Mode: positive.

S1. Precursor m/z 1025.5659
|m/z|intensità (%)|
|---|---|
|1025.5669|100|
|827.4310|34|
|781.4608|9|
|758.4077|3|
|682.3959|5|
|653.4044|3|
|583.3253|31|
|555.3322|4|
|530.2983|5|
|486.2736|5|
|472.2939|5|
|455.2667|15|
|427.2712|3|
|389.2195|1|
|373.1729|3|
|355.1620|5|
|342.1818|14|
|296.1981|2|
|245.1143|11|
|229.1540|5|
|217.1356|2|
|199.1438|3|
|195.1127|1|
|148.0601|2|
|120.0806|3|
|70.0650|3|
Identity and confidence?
Ion formula probably C50H77N10O13+. RT 5.5 min.

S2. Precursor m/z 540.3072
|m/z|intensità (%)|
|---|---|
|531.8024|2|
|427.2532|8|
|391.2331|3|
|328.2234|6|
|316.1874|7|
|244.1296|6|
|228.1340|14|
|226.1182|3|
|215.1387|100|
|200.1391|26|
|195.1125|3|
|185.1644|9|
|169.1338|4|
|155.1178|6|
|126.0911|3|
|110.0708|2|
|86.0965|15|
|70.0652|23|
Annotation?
Small ions: 155.1178 C8H15N2O+, 86.0965 C5H12N+, 70.0652 C4H8N+. RT 5.6 min.

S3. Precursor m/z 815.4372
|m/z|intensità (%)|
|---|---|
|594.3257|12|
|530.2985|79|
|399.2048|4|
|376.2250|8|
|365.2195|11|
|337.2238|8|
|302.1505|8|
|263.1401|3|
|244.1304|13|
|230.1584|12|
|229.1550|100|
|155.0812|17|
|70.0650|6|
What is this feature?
Small ions: 155.0812 C7H11N2O2+, 70.0650 C4H8N+. RT 5.6 min.

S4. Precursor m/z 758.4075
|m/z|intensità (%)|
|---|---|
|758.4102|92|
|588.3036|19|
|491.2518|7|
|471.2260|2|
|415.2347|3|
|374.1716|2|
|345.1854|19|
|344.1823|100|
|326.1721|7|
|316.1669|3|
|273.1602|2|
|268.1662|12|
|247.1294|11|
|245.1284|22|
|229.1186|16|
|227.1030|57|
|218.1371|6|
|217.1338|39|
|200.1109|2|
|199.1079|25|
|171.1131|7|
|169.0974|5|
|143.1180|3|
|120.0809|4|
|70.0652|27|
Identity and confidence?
Ion C37H56N7O10+, likely [M+H]+ of C37H55N7O10; structure open. RT 5.5 min.
Candidates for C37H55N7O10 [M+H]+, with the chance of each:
- CC(NC(=O)C(N)C(C)C)C(=O)N1CCCC1C(=O)NC(Cc1ccccc1)C(=O)N1CCCC1C(=O)NC(CCC(=O)O)C(=O)NC(C(=O)O)C(C)C (in silico) (0.22)
- other (0.78)

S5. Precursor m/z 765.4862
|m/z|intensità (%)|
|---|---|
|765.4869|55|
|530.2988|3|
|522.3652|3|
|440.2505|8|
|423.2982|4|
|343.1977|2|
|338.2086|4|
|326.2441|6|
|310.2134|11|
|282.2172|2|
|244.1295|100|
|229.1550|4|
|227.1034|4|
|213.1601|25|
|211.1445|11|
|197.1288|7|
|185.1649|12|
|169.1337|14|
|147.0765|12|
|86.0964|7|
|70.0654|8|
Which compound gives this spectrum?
Ion C37H65N8O9+, likely [M+H]+ of C37H64N8O9; structure open. RT 5.6 min.

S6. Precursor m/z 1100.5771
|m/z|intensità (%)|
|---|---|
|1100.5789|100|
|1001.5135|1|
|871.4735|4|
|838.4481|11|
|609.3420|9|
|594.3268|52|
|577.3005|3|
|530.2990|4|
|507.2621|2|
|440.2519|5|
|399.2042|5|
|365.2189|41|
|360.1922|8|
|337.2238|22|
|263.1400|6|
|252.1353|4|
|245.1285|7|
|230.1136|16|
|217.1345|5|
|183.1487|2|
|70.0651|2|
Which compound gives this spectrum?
Fragment formulas: 440.2519 C21H30N9O2+, 337.2238 C17H29N4O3+, 245.1285 C14H17N2O2+. Ion formula C55H78N11O13+; adduct and structure open. Class: Carboxylic acids and derivatives. RT 5.5 min.

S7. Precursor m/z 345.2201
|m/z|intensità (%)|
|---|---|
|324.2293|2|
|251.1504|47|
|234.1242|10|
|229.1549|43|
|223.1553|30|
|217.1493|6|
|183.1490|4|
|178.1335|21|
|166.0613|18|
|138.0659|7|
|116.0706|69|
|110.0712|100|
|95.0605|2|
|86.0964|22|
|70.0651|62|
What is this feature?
Small ions: 116.0706 C5H10NO2+, 110.0712 C5H8N3+, 70.0651 C4H8N+. RT 5.6 min.

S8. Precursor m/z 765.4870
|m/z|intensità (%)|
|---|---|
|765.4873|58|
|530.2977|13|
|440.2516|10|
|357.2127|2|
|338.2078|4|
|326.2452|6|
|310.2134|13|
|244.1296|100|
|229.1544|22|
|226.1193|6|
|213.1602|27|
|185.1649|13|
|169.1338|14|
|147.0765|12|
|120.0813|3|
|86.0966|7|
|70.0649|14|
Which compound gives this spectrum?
Ion formula probably C37H65N8O9+. RT 5.5 min.

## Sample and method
Mass spectrometer: impact II
Run details: time: 24 h; treatment: untreated control; run type: medium control; medium: LB; extract: solid-phase extraction
Project: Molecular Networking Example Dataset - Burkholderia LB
Keywords: Burkholderia, ornibactin
